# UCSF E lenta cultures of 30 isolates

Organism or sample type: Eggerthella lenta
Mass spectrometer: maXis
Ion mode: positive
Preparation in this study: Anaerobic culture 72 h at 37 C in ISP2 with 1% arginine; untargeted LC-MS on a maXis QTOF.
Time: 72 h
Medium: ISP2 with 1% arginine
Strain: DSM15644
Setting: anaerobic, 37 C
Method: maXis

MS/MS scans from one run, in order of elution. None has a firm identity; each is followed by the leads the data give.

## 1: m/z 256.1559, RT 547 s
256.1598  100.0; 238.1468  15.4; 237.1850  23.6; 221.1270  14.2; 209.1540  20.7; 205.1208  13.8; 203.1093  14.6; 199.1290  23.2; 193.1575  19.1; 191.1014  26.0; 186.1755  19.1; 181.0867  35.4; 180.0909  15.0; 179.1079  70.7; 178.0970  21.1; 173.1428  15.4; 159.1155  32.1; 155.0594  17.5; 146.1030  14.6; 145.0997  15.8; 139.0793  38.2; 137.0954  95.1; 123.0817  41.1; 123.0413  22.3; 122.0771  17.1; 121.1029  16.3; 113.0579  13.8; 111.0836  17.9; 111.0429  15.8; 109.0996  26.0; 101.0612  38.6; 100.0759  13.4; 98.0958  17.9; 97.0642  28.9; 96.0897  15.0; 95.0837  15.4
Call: Fragments with one fitting formula: 123.0817 C8H11O+, 98.0958 C6H12N+. Ranked ion formulas (unconfirmed): C13H22NO4+ (score 0.65, explains 41%). If right, neutral C13H21NO4, [M+H]+.

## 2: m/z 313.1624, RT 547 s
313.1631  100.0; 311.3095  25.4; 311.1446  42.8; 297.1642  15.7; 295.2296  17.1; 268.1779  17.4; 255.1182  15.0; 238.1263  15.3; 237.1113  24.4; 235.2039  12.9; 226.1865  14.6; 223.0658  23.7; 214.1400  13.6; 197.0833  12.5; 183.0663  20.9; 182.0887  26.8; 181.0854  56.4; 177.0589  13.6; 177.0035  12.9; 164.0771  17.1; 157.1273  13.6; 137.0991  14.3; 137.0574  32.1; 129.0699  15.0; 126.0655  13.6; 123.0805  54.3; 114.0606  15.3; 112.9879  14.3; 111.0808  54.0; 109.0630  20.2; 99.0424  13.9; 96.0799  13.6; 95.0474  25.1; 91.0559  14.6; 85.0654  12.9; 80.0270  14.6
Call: Fragments with one fitting formula: 129.0699 C10H9+, 85.0654 C5H9O+.

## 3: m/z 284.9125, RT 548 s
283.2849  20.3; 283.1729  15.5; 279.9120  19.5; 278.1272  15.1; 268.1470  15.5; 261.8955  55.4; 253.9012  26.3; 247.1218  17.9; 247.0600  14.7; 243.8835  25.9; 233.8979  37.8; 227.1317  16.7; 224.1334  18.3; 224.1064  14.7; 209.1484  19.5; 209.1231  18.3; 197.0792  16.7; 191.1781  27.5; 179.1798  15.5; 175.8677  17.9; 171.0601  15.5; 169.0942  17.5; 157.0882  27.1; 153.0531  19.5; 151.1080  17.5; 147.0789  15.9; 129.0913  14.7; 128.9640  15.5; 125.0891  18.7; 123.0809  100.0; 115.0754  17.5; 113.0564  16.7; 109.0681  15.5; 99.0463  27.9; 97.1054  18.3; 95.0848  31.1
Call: No confident match or formula.

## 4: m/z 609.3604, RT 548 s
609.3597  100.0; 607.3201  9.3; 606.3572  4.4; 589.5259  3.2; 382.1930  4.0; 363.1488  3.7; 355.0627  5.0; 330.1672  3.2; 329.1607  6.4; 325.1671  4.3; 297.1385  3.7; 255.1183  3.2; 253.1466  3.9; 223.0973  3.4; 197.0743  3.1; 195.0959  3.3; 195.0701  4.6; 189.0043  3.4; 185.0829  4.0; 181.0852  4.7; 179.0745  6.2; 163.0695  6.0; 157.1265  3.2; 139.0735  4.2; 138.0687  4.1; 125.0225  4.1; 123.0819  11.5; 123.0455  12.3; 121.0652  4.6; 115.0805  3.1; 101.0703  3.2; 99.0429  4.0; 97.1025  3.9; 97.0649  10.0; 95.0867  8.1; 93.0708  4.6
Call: Fragments with one fitting formula: 101.0703 C4H9N2O+, 93.0708 C7H9+.

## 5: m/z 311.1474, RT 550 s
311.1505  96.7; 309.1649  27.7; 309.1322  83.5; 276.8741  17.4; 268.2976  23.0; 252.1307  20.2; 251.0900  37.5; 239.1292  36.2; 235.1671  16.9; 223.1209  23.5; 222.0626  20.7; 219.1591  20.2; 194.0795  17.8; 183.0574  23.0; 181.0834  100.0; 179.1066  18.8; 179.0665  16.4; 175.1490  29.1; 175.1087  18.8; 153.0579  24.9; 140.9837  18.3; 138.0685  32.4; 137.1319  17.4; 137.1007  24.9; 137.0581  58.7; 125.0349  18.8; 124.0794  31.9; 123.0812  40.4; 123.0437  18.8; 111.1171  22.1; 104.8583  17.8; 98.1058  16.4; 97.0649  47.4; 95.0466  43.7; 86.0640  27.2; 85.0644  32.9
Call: Fragments with one fitting formula: 123.0812 C8H11O+, 111.1171 C8H15+.

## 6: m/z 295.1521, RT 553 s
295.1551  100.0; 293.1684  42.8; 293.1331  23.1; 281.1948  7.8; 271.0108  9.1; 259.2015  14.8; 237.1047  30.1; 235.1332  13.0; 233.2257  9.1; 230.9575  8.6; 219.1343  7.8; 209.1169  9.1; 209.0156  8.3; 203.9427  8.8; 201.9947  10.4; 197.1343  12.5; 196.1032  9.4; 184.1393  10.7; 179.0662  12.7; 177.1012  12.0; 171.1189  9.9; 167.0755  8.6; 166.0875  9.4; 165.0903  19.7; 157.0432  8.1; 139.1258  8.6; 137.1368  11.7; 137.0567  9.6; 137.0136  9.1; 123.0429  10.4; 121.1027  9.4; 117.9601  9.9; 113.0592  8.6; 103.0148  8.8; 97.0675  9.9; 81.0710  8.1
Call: Fragments with one fitting formula: 81.0710 C6H9+.

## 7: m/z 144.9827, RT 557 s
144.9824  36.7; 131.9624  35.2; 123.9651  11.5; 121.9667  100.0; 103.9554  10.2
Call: Likely inorganic or metal-containing ion. A better scan would help confirm this. (p = 0.76)

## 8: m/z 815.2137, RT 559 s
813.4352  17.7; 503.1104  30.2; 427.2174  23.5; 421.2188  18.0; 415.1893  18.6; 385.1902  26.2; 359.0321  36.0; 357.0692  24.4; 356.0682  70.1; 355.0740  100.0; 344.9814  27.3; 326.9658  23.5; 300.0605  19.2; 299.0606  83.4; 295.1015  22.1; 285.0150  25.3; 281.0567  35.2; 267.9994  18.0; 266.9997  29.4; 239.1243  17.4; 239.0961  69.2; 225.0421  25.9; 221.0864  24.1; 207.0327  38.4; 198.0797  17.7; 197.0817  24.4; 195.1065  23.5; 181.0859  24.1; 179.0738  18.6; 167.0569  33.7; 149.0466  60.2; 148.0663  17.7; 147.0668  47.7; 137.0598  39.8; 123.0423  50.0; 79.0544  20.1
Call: Likely siloxane background ion. A better scan would help confirm this. (p = 0.93)

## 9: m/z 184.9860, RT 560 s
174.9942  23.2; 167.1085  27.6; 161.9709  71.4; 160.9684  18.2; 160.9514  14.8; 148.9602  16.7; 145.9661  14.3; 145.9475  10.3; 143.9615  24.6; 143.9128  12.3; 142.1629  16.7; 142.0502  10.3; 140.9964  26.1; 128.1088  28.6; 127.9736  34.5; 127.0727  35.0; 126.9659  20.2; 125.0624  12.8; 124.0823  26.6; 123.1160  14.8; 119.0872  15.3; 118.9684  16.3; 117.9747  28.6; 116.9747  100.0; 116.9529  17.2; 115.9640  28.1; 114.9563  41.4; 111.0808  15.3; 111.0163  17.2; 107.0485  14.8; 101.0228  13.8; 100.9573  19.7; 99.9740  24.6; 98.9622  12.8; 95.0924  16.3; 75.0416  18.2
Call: Likely inorganic or metal-containing ion. A better scan would help confirm this. (p = 0.78)

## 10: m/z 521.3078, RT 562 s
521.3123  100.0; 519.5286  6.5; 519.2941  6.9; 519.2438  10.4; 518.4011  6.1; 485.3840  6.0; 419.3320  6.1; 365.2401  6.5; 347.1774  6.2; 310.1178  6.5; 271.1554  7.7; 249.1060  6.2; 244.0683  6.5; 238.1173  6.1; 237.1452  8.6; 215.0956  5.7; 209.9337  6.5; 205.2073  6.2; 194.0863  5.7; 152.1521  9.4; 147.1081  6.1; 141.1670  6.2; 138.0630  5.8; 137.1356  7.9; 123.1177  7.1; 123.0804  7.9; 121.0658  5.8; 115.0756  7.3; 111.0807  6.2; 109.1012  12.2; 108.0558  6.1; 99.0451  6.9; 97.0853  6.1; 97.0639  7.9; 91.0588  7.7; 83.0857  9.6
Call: Tentative composition C27H46NaO8+. A better scan would help confirm this.

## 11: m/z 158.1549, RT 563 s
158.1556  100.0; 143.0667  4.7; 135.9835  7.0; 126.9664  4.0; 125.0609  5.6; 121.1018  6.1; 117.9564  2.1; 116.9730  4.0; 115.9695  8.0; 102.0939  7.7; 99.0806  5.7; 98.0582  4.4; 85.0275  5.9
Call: Losses from the precursor: C3H9N to 99.0806. Tentative composition C9H20NO+. A better scan would help confirm this.

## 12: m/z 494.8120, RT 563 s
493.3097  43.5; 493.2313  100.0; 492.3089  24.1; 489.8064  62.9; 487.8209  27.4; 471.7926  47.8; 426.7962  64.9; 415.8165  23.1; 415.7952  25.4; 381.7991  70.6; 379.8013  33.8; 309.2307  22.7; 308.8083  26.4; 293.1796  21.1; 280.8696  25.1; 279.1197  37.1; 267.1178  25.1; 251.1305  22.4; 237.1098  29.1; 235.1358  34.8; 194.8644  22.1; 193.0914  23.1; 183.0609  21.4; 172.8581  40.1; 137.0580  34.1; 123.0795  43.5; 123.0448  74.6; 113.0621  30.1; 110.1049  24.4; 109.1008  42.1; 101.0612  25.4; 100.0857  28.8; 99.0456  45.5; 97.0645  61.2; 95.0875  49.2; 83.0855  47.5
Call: Fragments with one fitting formula: 123.0448 C7H7O2+, 109.1008 C8H13+, 83.0855 C6H11+.

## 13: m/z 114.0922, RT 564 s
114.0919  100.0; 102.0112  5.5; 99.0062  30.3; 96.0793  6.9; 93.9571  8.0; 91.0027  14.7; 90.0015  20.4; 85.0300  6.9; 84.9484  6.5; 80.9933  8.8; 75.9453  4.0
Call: Tentative composition C6H12NO+.

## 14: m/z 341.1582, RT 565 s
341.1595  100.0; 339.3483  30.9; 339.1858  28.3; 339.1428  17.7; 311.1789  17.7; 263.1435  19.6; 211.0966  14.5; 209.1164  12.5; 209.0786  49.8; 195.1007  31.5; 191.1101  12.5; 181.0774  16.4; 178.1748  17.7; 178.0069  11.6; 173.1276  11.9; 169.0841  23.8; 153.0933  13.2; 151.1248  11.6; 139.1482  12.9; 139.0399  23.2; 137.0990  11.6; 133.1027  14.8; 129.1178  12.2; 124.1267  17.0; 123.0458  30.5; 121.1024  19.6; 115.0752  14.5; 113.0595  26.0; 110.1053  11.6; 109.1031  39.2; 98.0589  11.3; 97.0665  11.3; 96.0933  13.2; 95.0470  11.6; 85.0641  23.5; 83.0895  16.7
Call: Losses from the precursor: C5H8O4 to 209.1164, C6H10O4 to 195.1007. Fragments with one fitting formula: 139.1482 C10H19+, 139.0399 C7H7O3+, 121.1024 C9H13+.

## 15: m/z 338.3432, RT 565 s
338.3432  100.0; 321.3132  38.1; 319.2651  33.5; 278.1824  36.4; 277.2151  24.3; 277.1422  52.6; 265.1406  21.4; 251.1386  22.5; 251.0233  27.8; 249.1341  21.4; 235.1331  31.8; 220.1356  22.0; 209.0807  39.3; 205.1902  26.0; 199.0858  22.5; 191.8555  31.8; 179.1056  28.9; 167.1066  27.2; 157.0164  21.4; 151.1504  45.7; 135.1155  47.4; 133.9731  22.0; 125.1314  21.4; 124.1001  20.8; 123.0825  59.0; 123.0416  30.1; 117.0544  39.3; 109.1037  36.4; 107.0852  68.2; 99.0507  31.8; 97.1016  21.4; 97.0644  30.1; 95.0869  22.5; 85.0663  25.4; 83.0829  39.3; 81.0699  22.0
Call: Tentative composition C22H44NO+. Much of the strong signal is not assigned to this ion.
